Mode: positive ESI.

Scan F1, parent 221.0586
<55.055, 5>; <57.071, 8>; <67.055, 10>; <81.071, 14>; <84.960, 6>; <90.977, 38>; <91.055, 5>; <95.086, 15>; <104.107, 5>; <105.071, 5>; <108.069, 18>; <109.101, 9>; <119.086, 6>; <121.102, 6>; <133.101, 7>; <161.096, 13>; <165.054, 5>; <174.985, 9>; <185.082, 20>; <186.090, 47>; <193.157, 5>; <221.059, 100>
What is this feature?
Losses from the precursor: HCl to 185.082. Tentative composition C10H10ClN4+. The call may need more than this one scan. Confidence 0.77. Retention time: 1.5 min.
Possible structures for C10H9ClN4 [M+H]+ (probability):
  4-N-(6-chloropyridazin-3-yl)benzene-1,4-diamine, Nc1ccc(Nc2ccc(Cl)nn2)cc1 (5%)
  Nc1ccc(Nc2nccc(Cl)n2)cc1 (in silico) (4%)
  4-N-(5-chloropyrimidin-2-yl)benzene-1,4-diamine, Nc1ccc(Nc2ncc(Cl)cn2)cc1 (4%)
  something else (87%)

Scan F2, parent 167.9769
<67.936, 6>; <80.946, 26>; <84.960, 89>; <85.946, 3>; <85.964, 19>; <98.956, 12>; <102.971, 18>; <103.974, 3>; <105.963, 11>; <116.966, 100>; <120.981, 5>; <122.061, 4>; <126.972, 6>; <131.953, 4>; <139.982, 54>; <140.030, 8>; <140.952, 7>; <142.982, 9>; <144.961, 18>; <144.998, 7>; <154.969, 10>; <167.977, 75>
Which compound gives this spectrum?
Reads as inorganic or metal-containing ion. Confidence 0.80. Retention time: 1.7 min.

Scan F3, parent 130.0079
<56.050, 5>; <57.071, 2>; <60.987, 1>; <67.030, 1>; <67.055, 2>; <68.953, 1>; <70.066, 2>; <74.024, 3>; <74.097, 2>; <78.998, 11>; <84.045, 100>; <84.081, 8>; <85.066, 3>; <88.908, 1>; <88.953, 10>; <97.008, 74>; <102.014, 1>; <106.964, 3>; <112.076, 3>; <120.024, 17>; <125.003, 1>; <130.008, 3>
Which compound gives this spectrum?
No confident match or formula. Retention time: 1.7 min.

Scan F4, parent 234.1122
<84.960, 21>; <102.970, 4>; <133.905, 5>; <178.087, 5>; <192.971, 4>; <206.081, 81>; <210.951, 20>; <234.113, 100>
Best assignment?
Losses from the precursor: C2H4 to 206.081. Peaks explained: 206.081 C11H12NO3+, 178.087 C10H12NO2+. Tentative composition C13H16NO3+. Confidence 0.60. Retention time: 1.9 min.

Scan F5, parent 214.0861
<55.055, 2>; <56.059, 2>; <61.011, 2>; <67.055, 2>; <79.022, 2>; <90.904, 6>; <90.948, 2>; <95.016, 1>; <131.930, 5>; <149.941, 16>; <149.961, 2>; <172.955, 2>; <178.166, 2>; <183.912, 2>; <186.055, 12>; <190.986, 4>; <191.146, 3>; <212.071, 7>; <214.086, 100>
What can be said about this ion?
Losses from the precursor: C2H4 to 186.055. Tentative composition C13H12NO2+. Another ion of the same compound would help confirm this. Retention time: 2.0 min.

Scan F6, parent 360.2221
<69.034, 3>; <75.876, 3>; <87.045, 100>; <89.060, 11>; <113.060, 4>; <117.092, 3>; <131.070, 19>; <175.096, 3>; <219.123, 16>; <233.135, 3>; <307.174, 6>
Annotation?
Small ions: 89.060 C4H9O2+, 87.045 C4H7O2+. Retention time: 2.2 min.

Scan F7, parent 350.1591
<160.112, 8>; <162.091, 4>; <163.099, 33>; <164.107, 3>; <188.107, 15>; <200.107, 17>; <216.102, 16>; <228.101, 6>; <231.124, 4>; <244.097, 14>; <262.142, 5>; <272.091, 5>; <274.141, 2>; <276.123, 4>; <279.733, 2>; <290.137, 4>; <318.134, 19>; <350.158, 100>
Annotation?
Losses from the precursor: CH4O to 318.134, C6H10O5 to 188.107. Retention time: 2.2 min.

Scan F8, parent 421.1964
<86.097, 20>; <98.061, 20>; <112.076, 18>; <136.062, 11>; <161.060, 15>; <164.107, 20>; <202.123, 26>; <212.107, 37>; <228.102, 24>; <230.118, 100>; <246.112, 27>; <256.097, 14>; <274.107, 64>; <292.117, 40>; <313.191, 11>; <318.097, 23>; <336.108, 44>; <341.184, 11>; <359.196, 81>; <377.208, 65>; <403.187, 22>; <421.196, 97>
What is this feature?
Main product ions: 377.208 C20H29N2O5+, 230.118 C14H16NO2+. Tentative composition C21H29N2O7+. Confidence 0.52. Retention time: 2.2 min.

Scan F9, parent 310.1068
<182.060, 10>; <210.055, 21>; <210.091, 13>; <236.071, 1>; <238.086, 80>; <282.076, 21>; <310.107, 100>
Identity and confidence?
Tentative composition C18H16NO4+. Confidence 0.58. Retention time: 2.2 min.

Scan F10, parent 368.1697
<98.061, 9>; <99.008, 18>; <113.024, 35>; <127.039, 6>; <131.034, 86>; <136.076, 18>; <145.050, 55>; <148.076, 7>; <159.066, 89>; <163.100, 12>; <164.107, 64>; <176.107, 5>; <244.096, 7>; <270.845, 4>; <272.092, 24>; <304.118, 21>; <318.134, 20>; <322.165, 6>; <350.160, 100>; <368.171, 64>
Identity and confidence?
Assigned ions: 159.066 C7H11O4+, 131.034 C5H7O4+. Likely formula C18H25NO7 ([M+H]+, ion C18H26NO7+). Confidence 0.84. Retention time: 2.2 min.

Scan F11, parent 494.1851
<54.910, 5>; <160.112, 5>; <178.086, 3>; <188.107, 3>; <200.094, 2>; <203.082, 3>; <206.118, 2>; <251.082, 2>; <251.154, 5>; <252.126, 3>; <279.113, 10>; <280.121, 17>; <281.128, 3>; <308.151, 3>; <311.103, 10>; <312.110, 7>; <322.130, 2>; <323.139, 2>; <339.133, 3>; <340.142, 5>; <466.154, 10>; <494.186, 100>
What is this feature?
Tentative composition C25H28N5O4S+. Confidence 0.56. Retention time: 2.3 min.
Possible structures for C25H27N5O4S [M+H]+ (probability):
  CCN(CC)c1ccc2cc(Nc3ccc(S(=O)(=O)Nc4nc(C)cc(C)n4)cc3)c(=O)oc2c1 (in silico) (11%)
  something else (89%)

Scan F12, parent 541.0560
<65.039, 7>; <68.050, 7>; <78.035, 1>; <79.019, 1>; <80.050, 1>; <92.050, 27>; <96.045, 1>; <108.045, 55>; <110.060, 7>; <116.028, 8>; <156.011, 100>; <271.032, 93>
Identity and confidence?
Possibly a dimer of the ion at 271.032. Small ions: 110.060 C6H8NO+, 108.045 C6H6NO+, 92.050 C6H6N+, 68.050 C4H6N+, 65.039 C5H5+. Retention time: 2.3 min.

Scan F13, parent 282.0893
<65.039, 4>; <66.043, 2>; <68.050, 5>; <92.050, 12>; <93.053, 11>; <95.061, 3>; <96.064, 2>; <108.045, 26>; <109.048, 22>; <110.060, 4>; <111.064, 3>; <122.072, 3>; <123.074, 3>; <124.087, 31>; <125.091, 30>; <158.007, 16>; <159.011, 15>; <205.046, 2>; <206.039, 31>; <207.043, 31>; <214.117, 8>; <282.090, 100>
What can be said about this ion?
Small ions: 124.087 C6H10N3+, 108.045 C6H6NO+, 92.050 C6H6N+, 68.050 C4H6N+, 65.039 C5H5+. Retention time: 2.3 min.

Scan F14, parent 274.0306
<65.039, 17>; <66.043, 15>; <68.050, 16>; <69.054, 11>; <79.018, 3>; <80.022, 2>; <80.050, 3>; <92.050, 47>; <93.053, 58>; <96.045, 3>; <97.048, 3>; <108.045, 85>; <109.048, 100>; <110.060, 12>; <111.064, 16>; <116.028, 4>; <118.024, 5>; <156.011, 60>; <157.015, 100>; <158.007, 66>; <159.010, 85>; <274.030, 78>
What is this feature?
Tentative formulas, best first: C9H12N3O3S2+ (77% of fragment height). Top candidate: [M+H]+ of C9H11N3O3S2. Under C9H12N3O3S2+: main product ions: 157.015 C7H9S2+, 156.011 C6H6NO2S+, 108.045 C6H6NO+, 92.050 C6H6N+, 68.050 C4H6N+, 65.039 C5H5+. Retention time: 2.3 min.

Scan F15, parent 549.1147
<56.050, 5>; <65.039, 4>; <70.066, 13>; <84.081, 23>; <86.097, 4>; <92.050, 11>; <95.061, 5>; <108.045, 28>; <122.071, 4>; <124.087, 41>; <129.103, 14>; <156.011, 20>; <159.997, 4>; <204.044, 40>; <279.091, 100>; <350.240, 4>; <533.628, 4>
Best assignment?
Small ions: 129.103 C6H13N2O+, 124.087 C6H10N3+, 108.045 C6H6NO+, 84.081 C5H10N+, 70.066 C4H8N+. Often a marker: 84.081 (lysine or pipecolate immonium); isomers are possible. Retention time: 2.3 min.

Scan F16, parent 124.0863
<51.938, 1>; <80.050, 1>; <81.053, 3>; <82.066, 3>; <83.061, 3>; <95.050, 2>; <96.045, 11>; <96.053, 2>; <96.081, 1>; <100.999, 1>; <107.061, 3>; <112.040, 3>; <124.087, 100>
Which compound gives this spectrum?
Losses from the precursor: NH3 to 107.061. Tentative composition C6H10N3+. The call may need more than this one scan. Retention time: 2.3 min.

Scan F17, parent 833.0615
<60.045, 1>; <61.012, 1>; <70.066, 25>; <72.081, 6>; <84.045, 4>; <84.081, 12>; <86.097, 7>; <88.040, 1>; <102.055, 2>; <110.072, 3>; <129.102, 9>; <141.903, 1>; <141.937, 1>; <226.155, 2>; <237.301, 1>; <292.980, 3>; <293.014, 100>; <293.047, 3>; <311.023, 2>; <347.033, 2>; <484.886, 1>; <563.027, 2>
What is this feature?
Small ions: 86.097 C5H12N+, 84.081 C5H10N+, 72.081 C4H10N+, 70.066 C4H8N+. Often a marker: 70.066 (proline immonium); isomers are possible. Retention time: 2.3 min.

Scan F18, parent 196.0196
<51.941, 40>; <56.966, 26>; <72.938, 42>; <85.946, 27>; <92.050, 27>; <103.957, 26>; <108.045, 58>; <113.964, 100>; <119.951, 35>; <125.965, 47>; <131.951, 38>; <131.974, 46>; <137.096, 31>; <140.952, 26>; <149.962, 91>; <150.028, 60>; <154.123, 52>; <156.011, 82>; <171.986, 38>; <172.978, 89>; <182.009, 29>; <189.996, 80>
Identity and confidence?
Reads as inorganic or metal-containing ion. Confidence 0.65. Retention time: 2.3 min.

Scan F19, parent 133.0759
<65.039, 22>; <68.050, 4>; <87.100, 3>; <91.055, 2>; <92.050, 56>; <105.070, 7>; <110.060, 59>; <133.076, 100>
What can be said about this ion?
Tentative composition C8H9N2+. Confidence 0.81. Retention time: 2.4 min.
Possible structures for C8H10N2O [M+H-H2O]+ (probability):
  3-Aminoacetanilide, CC(=O)Nc1cccc(N)c1 (13%)
  4`-Aminoacetanilide, CC(=O)Nc1ccc(N)cc1 (6%)
  something else (81%)

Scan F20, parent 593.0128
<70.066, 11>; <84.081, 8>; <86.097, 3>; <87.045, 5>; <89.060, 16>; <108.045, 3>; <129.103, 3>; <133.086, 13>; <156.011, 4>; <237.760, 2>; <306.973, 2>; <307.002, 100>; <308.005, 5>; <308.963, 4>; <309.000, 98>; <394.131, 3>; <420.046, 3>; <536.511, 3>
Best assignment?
Small ions: 133.086 C6H13O3+, 89.060 C4H9O2+, 84.081 C5H10N+, 70.066 C4H8N+. Often a marker: 89.060 (polyethylene glycol unit); isomers are possible. Retention time: 2.4 min.

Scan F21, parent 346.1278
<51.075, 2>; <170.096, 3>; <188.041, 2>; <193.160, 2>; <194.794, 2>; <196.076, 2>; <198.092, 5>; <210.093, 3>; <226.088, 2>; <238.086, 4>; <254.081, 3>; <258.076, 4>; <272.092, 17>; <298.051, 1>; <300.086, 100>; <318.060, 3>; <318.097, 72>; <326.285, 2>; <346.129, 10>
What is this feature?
Main product ions: 318.097 C16H16NO6+, 272.092 C15H14NO4+, 198.092 C13H12NO+. Likely formula C18H19NO6 ([M+H]+, ion C18H20NO6+). Retention time: 2.5 min.

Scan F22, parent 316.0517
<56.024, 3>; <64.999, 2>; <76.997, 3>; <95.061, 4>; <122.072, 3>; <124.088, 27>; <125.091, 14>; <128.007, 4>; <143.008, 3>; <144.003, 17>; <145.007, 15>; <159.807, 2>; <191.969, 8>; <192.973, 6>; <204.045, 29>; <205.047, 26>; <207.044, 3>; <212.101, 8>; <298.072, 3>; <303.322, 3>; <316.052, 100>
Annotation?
Small ions: 95.061 C5H7N2+. Retention time: 2.5 min.

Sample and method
Species named by the depositors: Mus musculus
Acquired on: Q Exactive Plus
Preparation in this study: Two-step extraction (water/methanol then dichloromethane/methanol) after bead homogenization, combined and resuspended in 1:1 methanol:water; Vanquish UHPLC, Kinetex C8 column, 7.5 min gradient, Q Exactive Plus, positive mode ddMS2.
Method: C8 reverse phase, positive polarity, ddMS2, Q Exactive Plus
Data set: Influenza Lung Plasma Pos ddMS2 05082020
